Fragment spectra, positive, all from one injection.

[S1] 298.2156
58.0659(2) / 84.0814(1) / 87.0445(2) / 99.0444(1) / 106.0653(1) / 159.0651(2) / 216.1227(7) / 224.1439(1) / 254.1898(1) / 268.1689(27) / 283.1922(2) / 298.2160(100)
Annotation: Candidate ion formulas, none certain: C20H28NO+, score 0.85. Top candidate: [M+H]+ of C20H27NO. Under C20H28NO+: assigned ions: 268.1689 C18H22NO+, 254.1898 C18H24N+, 224.1439 C16H18N+, 106.0653 C7H8N+, 84.0814 C5H10N+, 58.0659 C3H8N+. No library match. RT 40 s. CE 40.

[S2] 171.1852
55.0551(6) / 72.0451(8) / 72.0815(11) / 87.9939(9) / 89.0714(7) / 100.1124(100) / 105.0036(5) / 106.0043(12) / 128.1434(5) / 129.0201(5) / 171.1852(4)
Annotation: C10H23N2+; most likely C10H22N2 as [M+H]+. No structure assigned. (p = 0.86) The spectrum may be mixed. RT 40 s. CE 40.
Peaks:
  55.0551 = C4H7+
  72.0815 = C4H10N+ (loss of C6H13N)
  100.1124 = C6H14N+ (loss of C4H9N)
  128.1434 = C8H18N+ (loss of C2H5N)
  171.1852 = C10H23N2+ (precursor)

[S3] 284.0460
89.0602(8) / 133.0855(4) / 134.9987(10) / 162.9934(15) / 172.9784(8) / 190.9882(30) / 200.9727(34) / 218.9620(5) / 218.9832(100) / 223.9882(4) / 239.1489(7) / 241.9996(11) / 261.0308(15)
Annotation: Neutral losses: C3H6 to 241.9996. Fragments with one fitting formula: 89.0602 C4H9O2+. Formula: undetermined. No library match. RT 40 s. CE 40.

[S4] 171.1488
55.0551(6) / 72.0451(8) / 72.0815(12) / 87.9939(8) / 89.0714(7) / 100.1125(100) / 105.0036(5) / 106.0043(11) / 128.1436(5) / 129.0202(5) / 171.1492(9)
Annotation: C9H19N2O+; most likely C9H18N2O as [M+H]+. No structure assigned. (p = 0.81) The spectrum may be mixed. RT 41 s. CE 40.
Peaks:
  55.0551 = C4H7+
  72.0451 = C3H6NO+ (loss of C6H13N)
  72.0815 = C4H10N+ (loss of C5H9NO)
  89.0714 = C3H9N2O+ (loss of C6H10)
  100.1125 = C6H14N+ (loss of C3H5NO)
  128.1436 = C8H18N+ (loss of HNCO)
  171.1492 = C9H19N2O+ (precursor)

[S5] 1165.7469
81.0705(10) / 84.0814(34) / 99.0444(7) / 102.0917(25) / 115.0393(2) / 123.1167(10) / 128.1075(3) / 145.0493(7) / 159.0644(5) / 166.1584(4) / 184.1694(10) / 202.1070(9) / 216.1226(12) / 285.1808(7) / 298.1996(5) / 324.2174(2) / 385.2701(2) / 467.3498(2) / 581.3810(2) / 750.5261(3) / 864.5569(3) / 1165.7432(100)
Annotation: Fragments with one fitting formula: 123.1167 C9H15+, 115.0393 C5H7O3+, 84.0814 C5H10N+, 81.0705 C6H9+. Possible markers: 84.0814 (lysine or pipecolate immonium). Formula: undetermined. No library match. RT 41 s. CE 40.

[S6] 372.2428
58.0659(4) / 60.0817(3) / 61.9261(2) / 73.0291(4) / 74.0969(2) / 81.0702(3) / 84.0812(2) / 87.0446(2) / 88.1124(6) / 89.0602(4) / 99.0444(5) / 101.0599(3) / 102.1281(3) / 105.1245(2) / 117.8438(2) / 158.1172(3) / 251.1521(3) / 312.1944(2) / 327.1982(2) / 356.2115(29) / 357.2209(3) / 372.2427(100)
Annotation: [M]+ of C25H30N3, probably Gentian violet cation, CN(C)c1ccc(C(=C2C=CC(=[N+](C)C)C=C2)c2ccc(N(C)C)cc2)cc1. Class: Benzene and substituted derivatives. (p = 0.81). RT 41 s. CE 40.
Peaks:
  58.0659 = C3H8N+
  60.0817 = C3H10N+
  74.0969 = C4H12N+
  81.0702 = C6H9+
  84.0812 = C5H10N+
  88.1124 = C5H14N+
  102.1281 = C6H16N+
  356.2115 = C24H26N3+ (loss of CH4)
  357.2209 = C24H27N3+•
  372.2427 = C25H30N3+ (precursor)
Ranked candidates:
  Gentian violet cation, CN(C)c1ccc(C(=C2C=CC(=[N+](C)C)C=C2)c2ccc(N(C)C)cc2)cc1 as [M]+, p=81%
  methylrosaniline, CN(C)c1ccc(C(O)(c2ccc(N(C)C)cc2)c2ccc(N(C)C)cc2)cc1 as [M+H-H2O]+, p=6%
  other, p=13%

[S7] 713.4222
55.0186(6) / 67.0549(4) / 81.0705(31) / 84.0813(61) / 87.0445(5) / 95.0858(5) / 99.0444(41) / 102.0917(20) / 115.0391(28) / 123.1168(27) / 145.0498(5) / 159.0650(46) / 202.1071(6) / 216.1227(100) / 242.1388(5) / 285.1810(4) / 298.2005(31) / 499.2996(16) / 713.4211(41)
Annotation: Tentative composition C36H61N2O12+. (p = 0.67). RT 42 s. CE 40.
Peaks:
  55.0186 = C3H3O+
  67.0549 = C5H7+
  81.0705 = C6H9+
  84.0813 = C5H10N+
  87.0445 = C4H7O2+
  95.0858 = C7H11+
  99.0444 = C5H7O2+
  102.0917 = C5H12NO+
  115.0391 = C5H7O3+
  123.1168 = C9H15+
  145.0498 = C6H9O4+
  159.0650 = C7H11O4+
  202.1071 = C9H16NO4+
  216.1227 = C10H18NO4+
  242.1388 = C12H20NO4+
  285.1810 = C14H25N2O4+
  298.2005 = C16H28NO4+
  713.4211 = C36H61N2O12+ (precursor)

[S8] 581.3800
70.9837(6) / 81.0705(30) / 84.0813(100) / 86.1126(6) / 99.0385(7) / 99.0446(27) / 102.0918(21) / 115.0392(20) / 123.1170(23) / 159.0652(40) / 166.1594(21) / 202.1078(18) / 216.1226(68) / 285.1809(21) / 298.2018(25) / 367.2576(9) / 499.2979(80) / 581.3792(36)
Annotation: Fragments with one fitting formula: 166.1594 C11H20N+, 123.1170 C9H15+, 115.0392 C5H7O3+, 84.0813 C5H10N+, 81.0705 C6H9+. Possible markers: 84.0813 (lysine or pipecolate immonium). Formula: undetermined. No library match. RT 42 s. CE 40.

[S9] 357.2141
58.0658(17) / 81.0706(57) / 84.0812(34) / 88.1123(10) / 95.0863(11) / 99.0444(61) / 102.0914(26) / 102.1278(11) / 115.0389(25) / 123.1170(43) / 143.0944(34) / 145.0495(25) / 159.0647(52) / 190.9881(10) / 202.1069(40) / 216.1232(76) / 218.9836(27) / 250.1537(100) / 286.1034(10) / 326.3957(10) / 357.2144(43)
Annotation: Tentative composition C16H29N4O5+. The call may need more than this one scan. (p = 0.59). RT 42 s. CE 40.
Peaks:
  58.0658 = C3H8N+
  81.0706 = C6H9+
  84.0812 = C5H10N+
  88.1123 = C5H14N+
  95.0863 = C7H11+
  99.0444 = C5H7O2+
  102.0914 = C5H12NO+
  102.1278 = C6H16N+
  115.0389 = C5H7O3+
  123.1170 = C9H15+
  145.0495 = C6H9O4+
  216.1232 = C10H18NO4+
  357.2144 = C16H29N4O5+ (precursor)

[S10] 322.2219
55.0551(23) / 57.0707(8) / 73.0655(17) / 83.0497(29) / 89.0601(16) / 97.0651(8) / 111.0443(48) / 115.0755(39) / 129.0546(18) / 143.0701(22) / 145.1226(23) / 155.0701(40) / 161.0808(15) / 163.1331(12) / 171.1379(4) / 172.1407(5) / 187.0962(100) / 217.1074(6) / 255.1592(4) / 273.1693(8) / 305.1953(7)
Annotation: Composition C15H32NO6+; not identified further. (p = 1.00). RT 43 s. CE 40.
Peaks:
  55.0551 = C4H7+
  57.0707 = C4H9+
  73.0655 = C4H9O+
  83.0497 = C5H7O+
  89.0601 = C4H9O2+
  97.0651 = C6H9O+
  111.0443 = C6H7O2+
  115.0755 = C6H11O2+
  129.0546 = C6H9O3+
  143.0701 = C7H11O3+
  145.1226 = C8H17O2+
  155.0701 = C8H11O3+
  161.0808 = C7H13O4+
  163.1331 = C8H19O3+
  171.1379 = C10H19O2+
  255.1592 = C14H23O4+ (loss of CH9NO2)
  273.1693 = C14H25O5+ (loss of CH7NO)
  305.1953 = C15H29O6+ (loss of NH3)

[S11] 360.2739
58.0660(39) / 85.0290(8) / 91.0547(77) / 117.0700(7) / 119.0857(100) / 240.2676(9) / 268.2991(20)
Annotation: Tentative composition C19H38NO5+. (p = 0.66) The spectrum may be mixed. RT 43 s. CE 40.
Peaks:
  58.0660 = C3H8N+
  85.0290 = C4H5O2+
  91.0547 = C7H7+
  117.0700 = C9H9+
  119.0857 = C9H11+

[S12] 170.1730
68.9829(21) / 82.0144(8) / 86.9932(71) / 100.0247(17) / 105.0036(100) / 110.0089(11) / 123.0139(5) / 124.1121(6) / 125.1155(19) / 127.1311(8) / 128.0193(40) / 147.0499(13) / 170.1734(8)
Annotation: Tentative composition C10H21N2+. What was isolated is the M+1 isotope of that ion. The spectrum may be mixed. RT 43 s. CE 40.

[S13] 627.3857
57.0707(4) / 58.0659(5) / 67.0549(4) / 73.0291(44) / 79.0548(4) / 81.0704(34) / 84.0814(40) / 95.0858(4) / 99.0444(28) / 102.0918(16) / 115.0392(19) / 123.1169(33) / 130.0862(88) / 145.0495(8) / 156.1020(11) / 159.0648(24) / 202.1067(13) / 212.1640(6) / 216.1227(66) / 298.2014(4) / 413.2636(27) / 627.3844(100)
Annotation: Candidate ion formulas, none certain: C32H55N2O10+, score 0.54. Under C32H55N2O10+: main product ions: 298.2014 C16H28NO4+, 216.1227 C10H18NO4+, 212.1640 C12H22NO2+, 159.0648 C7H11O4+, 156.1020 C8H14NO2+, 145.0495 C6H9O4+, 130.0862 C6H12NO2+, 123.1169 C9H15+, 115.0392 C5H7O3+, 102.0918 C5H12NO+, 99.0444 C5H7O2+, 95.0858 C7H11+, 84.0814 C5H10N+, 81.0704 C6H9+, 79.0548 C6H7+, 73.0291 C3H5O2+, 67.0549 C5H7+, 58.0659 C3H8N+, 57.0707 C4H9+. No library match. RT 44 s. CE 40.

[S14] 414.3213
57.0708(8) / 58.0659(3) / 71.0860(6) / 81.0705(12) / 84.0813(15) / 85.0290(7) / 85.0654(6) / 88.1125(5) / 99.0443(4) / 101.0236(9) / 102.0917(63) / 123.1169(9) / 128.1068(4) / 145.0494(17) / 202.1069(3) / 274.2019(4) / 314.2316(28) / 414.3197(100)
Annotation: Tentative composition C23H44NO5+. (p = 0.50). RT 44 s. CE 40.
Peaks:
  57.0708 = C4H9+
  58.0659 = C3H8N+
  71.0860 = C5H11+
  81.0705 = C6H9+
  84.0813 = C5H10N+
  85.0290 = C4H5O2+
  85.0654 = C5H9O+
  88.1125 = C5H14N+
  99.0443 = C5H7O2+
  101.0236 = C4H5O3+
  102.0917 = C5H12NO+
  123.1169 = C9H15+
  128.1068 = C7H14NO+
  145.0494 = C6H9O4+
  202.1069 = C9H16NO4+
  274.2019 = C14H28NO4+
  314.2316 = C17H32NO4+
  414.3197 = C23H44NO5+ (precursor)

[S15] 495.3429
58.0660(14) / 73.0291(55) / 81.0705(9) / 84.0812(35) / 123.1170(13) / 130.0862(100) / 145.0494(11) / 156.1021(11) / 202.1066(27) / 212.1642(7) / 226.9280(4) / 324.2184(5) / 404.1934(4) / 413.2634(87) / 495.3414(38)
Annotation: Candidate ion formulas, none certain: C27H47N2O6+, score 0.52. Under C27H47N2O6+: main product ions: 413.2634 C21H37N2O6+, 324.2184 C18H30NO4+, 212.1642 C12H22NO2+, 156.1021 C8H14NO2+, 145.0494 C6H9O4+, 130.0862 C6H12NO2+, 123.1170 C9H15+, 84.0812 C5H10N+, 81.0705 C6H9+, 73.0291 C3H5O2+, 58.0660 C3H8N+. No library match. RT 44 s. CE 40.

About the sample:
Organism: Mus musculus
Mass spectrometer: Thermo Q Exactive Plus Orbitrap
This injection: genotype: Fgf21 floxed control (wild type); treatment: sham surgery (control); material: heart; time: 2 weeks post-surgery; method: positive ion mode, reversed phase C18; sample source: Heart
Project: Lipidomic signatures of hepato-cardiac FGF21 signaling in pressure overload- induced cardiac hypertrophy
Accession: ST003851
